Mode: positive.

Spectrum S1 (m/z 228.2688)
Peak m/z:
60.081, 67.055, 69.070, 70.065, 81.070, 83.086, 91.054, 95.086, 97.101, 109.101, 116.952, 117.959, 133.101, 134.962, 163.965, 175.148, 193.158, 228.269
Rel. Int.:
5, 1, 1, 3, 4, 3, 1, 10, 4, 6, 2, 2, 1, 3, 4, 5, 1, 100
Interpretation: The ion is C15H34N+. Retention 624 s.

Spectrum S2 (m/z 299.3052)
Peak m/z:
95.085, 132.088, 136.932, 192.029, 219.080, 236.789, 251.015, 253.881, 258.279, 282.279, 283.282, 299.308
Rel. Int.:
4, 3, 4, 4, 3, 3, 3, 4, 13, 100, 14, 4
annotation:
C7H11+, -, -, -, -, -, -, -, C16H36NO+ (C2H3N lost), C18H36NO+ (NH3 lost), -, C18H39N2O+ (precursor)
Interpretation: [M+H]+ of C18H38N2O; a weak lead is N-(2-aminoethyl)hexadecanamide, CCCCCCCCCCCCCCCC(=O)NCCN or something close to it. Estimated probability 0.57. Retention 627 s.
Ranked candidates for C18H38N2O [M+H]+: N-(2-aminoethyl)hexadecanamide, CCCCCCCCCCCCCCCC(=O)NCCN, p=0.57; none of these, p=0.43

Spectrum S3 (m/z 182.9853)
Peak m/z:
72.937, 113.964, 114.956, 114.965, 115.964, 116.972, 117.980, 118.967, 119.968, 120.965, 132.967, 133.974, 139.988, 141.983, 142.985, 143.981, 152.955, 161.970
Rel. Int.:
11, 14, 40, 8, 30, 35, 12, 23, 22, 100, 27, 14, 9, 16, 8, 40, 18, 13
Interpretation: Likely inorganic or metal-containing ion. Estimated probability 0.80. Retention 630 s.

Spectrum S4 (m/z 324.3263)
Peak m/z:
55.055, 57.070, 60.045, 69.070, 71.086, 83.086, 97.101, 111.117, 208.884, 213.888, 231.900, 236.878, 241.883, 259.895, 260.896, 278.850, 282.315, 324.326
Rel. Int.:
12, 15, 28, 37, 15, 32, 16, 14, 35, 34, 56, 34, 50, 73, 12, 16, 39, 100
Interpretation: The ion is C21H42NO+. This scan alone may not settle the call. Much of the strong signal is not assigned to this ion. Retention 632 s.

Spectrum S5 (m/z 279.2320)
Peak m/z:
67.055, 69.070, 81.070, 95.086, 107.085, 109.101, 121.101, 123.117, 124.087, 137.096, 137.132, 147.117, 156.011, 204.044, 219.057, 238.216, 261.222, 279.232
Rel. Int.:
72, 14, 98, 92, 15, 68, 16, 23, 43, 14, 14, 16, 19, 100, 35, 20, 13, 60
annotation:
C5H7+, C5H9+, C6H9+ (C12H22O2 lost), C7H11+ (C11H20O2 lost), C8H11+ (C10H20O2 lost), C8H13+ (C10H18O2 lost), C9H13+ (C9H18O2 lost), C9H15+ (C9H16O2 lost), -, C9H13O+ (C9H18O lost), C10H17+ (C8H14O2 lost), C11H15+ (C7H16O2 lost), -, -, -, -, C18H29O+ (H2O lost), C18H31O2+ (precursor)
Interpretation: The ion is C18H31O2+. Estimated probability 1.00. Retention 633 s.

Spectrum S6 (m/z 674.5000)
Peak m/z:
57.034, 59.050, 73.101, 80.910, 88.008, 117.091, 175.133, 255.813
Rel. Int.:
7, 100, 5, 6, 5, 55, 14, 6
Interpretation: Ranked ion formulas (unconfirmed): C40H68NO7+, score 0.83. If right, neutral C40H67NO7, [M+H]+. If C40H68NO7+: peaks explained: 175.133 C9H19O3+, 117.091 C6H13O2+, 73.101 C5H13+, 59.050 C3H7O+, 57.034 C3H5O+. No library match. Retention 633 s.

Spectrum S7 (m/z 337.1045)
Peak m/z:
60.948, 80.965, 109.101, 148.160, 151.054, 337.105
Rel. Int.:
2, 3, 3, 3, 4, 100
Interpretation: Tentative composition C18H18NaO5+. Retention 634 s.

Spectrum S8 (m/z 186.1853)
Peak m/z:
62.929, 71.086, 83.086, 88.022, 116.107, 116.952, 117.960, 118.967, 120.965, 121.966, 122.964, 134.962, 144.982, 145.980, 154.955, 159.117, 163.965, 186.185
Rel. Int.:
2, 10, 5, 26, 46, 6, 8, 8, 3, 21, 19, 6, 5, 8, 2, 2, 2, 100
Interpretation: Tentative composition C11H24NO+. Retention 634 s.

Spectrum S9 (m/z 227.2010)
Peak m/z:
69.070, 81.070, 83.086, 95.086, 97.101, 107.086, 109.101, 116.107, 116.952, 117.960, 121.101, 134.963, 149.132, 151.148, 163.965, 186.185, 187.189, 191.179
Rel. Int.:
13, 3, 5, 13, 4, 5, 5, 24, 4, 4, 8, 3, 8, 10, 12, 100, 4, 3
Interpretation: Likely formula C14H26O2 ([M+H]+, ion C14H27O2+). Much of the strong signal is not assigned to this ion. Retention 635 s.

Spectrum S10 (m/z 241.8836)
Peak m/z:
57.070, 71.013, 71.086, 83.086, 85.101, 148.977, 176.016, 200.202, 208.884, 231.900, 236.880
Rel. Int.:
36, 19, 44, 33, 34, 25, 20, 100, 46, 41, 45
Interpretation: Formula: undetermined. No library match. Retention 635 s.

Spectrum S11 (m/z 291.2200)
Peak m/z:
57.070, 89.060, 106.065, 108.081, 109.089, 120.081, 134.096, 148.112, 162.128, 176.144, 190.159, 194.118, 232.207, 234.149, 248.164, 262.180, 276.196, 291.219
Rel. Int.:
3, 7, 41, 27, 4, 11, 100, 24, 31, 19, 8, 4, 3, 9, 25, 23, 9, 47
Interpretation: Small ions: 148.112 C10H14N+, 134.096 C9H12N+, 120.081 C8H10N+, 106.065 C7H8N+, 89.060 C4H9O2+. Formula: undetermined. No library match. Retention 639 s.

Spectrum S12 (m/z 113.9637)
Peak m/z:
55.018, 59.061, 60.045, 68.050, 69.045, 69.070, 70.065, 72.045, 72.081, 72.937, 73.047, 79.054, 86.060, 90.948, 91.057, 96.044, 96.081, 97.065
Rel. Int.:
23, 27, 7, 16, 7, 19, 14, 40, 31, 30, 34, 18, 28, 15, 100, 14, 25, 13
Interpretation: Formula: undetermined. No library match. Retention 644 s.

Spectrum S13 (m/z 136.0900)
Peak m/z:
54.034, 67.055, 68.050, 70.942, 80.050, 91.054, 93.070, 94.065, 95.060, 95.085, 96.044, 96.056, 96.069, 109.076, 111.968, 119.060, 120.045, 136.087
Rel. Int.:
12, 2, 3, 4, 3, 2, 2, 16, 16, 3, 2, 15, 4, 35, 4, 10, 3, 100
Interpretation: Small ions: 95.085 C7H11+, 93.070 C7H9+, 91.054 C7H7+, 67.055 C5H7+. Formula: undetermined. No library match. Retention 657 s.

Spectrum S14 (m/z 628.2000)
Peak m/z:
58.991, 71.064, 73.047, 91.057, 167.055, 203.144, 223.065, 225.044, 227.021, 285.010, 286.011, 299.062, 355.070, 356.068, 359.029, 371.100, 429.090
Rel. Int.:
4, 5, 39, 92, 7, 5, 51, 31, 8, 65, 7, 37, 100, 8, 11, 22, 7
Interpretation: Likely siloxane background ion. Estimated probability 0.95. Retention 659 s.

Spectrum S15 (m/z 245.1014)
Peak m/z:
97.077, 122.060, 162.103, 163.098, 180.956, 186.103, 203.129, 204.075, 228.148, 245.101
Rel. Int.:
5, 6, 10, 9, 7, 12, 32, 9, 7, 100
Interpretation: Small ions: 122.060 C7H8NO+, 97.077 C5H9N2+. Formula: undetermined. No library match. Retention 666 s.

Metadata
MS platform: Q Exactive
Sample metadata: method: C18 RP-UHPLC positive, Q Exactive; run type: blank
Title: cheese cultures - Jan 2018
MassIVE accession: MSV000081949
